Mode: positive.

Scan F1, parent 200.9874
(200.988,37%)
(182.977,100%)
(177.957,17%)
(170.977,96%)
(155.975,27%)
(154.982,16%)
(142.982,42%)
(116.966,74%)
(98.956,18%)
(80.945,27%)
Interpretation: Reads as inorganic or metal-containing ion. Retention 0.9 min.

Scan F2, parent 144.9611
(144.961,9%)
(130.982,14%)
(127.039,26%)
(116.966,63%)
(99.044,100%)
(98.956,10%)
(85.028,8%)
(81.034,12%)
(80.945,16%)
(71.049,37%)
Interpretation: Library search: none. No confident formula. Losses from the precursor: CO to 116.966, CH2O2 to 98.956, CH2O2 + H2O to 80.945. Retention 0.9 min.

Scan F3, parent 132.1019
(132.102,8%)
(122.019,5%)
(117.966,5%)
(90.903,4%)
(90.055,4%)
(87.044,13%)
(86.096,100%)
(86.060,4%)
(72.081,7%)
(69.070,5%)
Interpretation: Tentatively Leucine, CC(C)CC(N)C(=O)O or a related isomer (C6H13NO2, [M+H]+). Class: Carboxylic acids and derivatives. Retention 0.9 min.
Possible structures for C6H13NO2 [M+H]+ (probability): Leucine, CC(C)CC(N)C(=O)O 0.32; Isoleucine, CCC(C)C(N)C(=O)O 0.09; something else 0.59
Annotated peaks: 69.070 C5H9+ loss of CH5NO2; 72.081 C4H10N+ loss of C2H4O2; 86.060 C4H8NO+ loss of C2H6O; 86.096 C5H12N+ loss of CH2O2; 87.044 C4H7O2+ loss of C2H7N; 132.102 precursor

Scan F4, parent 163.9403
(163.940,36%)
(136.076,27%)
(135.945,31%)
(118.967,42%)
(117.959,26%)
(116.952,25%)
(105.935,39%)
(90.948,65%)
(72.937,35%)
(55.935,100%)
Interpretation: Reads as inorganic or metal-containing ion. Retention 0.9 min.

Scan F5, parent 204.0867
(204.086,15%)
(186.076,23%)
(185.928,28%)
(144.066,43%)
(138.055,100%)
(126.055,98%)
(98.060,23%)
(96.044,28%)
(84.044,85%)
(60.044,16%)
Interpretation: Likely N-acetylglucosamine, CC(=O)NC1C(O)OC(CO)C(O)C1O or a close isomer (C8H15NO6, [M+H-H2O]+). Retention 0.9 min.
Possible structures for C8H15NO6 [M+H-H2O]+ (probability): N-acetylglucosamine, CC(=O)NC1C(O)OC(CO)C(O)C1O 0.33; N-Acetyl-D-Mannosamine, CC(=O)NC(C=O)C(O)C(O)C(O)CO 0.05; something else 0.62
Annotated peaks: 60.044 C2H6NO+; 84.044 C4H6NO+; 96.044 C5H6NO+; 98.060 C5H8NO+; 126.055 C6H8NO2+ loss of C2H6O3; 138.055 C7H8NO2+ loss of CH6O3; 144.066 C6H10NO3+ loss of C2H4O2; 186.076 C8H12NO4+ loss of H2O; 204.086 precursor

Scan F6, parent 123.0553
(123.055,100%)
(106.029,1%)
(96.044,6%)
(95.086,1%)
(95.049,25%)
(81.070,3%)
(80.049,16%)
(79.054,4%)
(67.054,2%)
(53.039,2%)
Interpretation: The ion is C6H7N2O+. Retention 0.9 min.

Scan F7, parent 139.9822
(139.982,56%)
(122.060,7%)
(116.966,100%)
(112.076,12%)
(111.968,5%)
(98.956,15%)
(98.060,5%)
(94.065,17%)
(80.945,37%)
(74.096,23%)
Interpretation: Reads as inorganic or metal-containing ion. A better scan would help confirm this. Retention 0.9 min.

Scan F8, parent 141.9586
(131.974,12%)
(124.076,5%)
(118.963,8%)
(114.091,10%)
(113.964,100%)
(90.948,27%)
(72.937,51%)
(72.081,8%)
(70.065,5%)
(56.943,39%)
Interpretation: Reads as inorganic or metal-containing ion. Retention 0.9 min.

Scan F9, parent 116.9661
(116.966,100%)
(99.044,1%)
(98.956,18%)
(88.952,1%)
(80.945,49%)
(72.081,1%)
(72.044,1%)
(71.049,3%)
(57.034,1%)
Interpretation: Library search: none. No confident formula. Losses from the precursor: H2O to 98.956, 2 H2O to 80.945. Retention 0.9 min.

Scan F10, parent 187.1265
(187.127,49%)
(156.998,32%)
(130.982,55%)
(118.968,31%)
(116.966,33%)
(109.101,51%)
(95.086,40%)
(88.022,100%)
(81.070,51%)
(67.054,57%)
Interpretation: Tentative composition C9H19N2S+. The call may need more than this one scan. Retention 1.0 min.

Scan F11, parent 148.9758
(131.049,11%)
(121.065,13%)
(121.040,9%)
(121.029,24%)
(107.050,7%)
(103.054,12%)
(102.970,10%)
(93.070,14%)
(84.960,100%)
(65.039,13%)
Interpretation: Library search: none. No confident formula. Losses from the precursor: CH2O2 to 102.970, CH2O2 + H2O to 84.960. Retention 1.0 min.

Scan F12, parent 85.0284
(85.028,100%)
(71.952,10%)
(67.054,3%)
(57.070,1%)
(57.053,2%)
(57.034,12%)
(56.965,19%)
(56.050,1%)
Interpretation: Ion C4H5O2+, likely [M+H]+ of C4H4O2; structure open. Retention 1.0 min.

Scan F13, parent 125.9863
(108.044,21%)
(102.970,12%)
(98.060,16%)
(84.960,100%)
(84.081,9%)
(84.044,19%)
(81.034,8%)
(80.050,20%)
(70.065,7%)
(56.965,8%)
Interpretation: Probably not a sample metabolite as such: calcium adduct ion, CaC3H4NO2+. Retention 1.0 min.

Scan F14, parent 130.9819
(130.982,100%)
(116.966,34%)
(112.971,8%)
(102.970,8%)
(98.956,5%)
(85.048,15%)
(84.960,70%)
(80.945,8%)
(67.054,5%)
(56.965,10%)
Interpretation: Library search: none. No confident formula. Losses from the precursor: H2O to 112.971. Retention 1.0 min.

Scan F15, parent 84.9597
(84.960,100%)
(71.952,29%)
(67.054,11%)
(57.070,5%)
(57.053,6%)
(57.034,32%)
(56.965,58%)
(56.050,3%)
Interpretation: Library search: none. No confident formula. Losses from the precursor: CO to 56.965. Retention 1.0 min.

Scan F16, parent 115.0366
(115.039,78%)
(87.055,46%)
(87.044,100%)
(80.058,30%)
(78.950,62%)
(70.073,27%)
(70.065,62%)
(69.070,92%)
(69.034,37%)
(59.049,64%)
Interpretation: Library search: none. No confident formula. Small ions: 59.049 C3H7O+. Retention 1.0 min.

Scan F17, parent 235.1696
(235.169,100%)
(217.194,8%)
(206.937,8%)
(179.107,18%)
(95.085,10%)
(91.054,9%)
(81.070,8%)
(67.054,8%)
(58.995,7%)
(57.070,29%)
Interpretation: Tentatively 3,5-Ditert-butyl-4-hydroxybenzaldehyde, CC(C)(C)c1cc(C=O)cc(C(C)(C)C)c1O (C15H22O2, [M+H]+). Retention 1.0 min.
Possible structures for C15H22O2 [M+H]+ (probability): 3,5-Ditert-butyl-4-hydroxybenzaldehyde, CC(C)(C)c1cc(C=O)cc(C(C)(C)C)c1O 0.51; 3,5-Di-tert-butylsalicylaldehyde, CC(C)(C)c1cc(C=O)c(O)c(C(C)(C)C)c1 0.12; something else 0.37
Annotated peaks: 57.070 C4H9+; 67.054 C5H7+; 81.070 C6H9+; 91.054 C7H7+; 95.085 C7H11+; 179.107 C11H15O2+ loss of C4H8; 235.169 precursor

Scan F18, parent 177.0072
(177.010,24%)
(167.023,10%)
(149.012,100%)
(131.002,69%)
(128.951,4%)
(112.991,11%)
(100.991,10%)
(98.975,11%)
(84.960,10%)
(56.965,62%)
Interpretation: Probably not a sample metabolite as such: calcium adduct ion, CaC4H9O5+. Retention 1.0 min.

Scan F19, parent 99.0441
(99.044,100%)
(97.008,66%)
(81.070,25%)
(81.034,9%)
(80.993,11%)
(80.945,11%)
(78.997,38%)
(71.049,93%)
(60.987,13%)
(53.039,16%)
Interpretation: The ion is C5H7O2+. Retention 1.0 min.

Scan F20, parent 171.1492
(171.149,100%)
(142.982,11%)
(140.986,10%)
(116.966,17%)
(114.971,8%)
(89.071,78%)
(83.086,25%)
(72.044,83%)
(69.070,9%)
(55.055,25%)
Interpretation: Ion C9H19N2O+, likely [M+H]+ of C9H18N2O; structure open. Retention 1.0 min.
Possible structures for C9H18N2O [M+H]+ (probability): 3-Cyclohexyl-1,1-dimethylurea, CN(C)C(=O)NC1CCCCC1 0.22; something else 0.78
Annotated peaks: 55.055 C4H7+; 69.070 C5H9+; 72.044 C3H6NO+ loss of C6H13N; 83.086 C6H11+ loss of C3H8N2O; 89.071 C3H9N2O+ loss of C6H10; 171.149 precursor

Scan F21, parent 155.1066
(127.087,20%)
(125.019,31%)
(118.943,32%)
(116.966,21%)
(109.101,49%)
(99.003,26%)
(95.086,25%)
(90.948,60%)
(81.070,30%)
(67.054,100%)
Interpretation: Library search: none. No confident formula. Losses from the precursor: CH2O2 to 109.101, C2H4O2 to 95.086. Small ions: 127.087 C6H11N2O+, 109.101 C8H13+, 95.086 C7H11+, 81.070 C6H9+, 67.054 C5H7+. Retention 1.0 min.

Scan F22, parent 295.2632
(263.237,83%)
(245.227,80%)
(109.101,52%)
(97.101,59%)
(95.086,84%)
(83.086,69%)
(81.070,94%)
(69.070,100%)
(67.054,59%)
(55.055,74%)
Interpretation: Tentatively the lipid FA 18:1;O methyl ester (C19H36O3, [M+H-H2O]+). Retention 1.0 min.
Annotated peaks: 55.055 C4H7+; 67.054 C5H7+; 69.070 C5H9+; 81.070 C6H9+; 83.086 C6H11+; 95.086 C7H11+; 97.101 C7H13+; 109.101 C8H13+; 245.227 C18H29+ loss of CH6O2; 263.237 C18H31O+ loss of CH4O

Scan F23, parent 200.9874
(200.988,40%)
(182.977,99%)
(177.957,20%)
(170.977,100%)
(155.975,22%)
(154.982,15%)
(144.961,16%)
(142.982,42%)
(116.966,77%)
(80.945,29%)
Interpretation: Reads as inorganic or metal-containing ion. Retention 1.0 min.

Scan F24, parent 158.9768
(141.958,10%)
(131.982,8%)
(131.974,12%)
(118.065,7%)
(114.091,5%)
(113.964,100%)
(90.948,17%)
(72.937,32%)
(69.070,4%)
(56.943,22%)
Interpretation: Reads as inorganic or metal-containing ion. Retention 1.1 min.

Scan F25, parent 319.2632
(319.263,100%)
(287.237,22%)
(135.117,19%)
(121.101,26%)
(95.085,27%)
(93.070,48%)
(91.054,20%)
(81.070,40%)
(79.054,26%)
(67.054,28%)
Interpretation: Tentatively the lipid FA 20:3;O methyl ester (C21H36O3, [M+H-H2O]+). Retention 1.1 min.
Annotated peaks: 67.054 C5H7+; 79.054 C6H7+; 81.070 C6H9+; 91.054 C7H7+; 93.070 C7H9+; 95.085 C7H11+; 121.101 C9H13+; 135.117 C10H15+; 287.237 C20H31O+ loss of CH4O; 319.263 precursor

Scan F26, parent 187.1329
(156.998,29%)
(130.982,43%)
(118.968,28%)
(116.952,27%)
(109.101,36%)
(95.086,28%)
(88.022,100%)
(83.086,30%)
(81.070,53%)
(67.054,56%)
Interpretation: Ion C10H19O3+, likely [M+H]+ of C10H18O3; structure open. Some main peaks are unassigned, so the spectrum may be mixed. Retention 1.1 min.

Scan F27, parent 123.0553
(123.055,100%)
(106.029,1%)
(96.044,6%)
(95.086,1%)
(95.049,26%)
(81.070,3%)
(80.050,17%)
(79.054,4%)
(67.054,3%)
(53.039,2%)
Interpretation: The ion is C6H7N2O+. Retention 1.1 min.

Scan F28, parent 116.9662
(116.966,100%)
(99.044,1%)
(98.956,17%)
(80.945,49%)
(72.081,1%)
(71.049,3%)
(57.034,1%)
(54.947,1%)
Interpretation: Reads as inorganic or metal-containing ion. Retention 1.1 min.

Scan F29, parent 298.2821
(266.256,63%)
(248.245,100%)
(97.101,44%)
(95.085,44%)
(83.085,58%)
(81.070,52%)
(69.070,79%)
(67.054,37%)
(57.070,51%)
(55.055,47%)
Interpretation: Tentative composition C19H37O2+. The selected precursor is its M+1 isotope peak. Retention 1.1 min.

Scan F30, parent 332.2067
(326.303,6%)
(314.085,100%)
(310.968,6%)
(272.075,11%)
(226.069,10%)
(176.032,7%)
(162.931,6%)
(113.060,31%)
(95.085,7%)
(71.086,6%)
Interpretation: Tentative composition C16H30NO6+. A better scan would help confirm this. Retention 1.1 min.

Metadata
Acquired on: Q Exactive
Run type: blank
Method: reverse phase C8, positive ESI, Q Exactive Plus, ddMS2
Data set: Mice GIMap Large-Intestine Positive
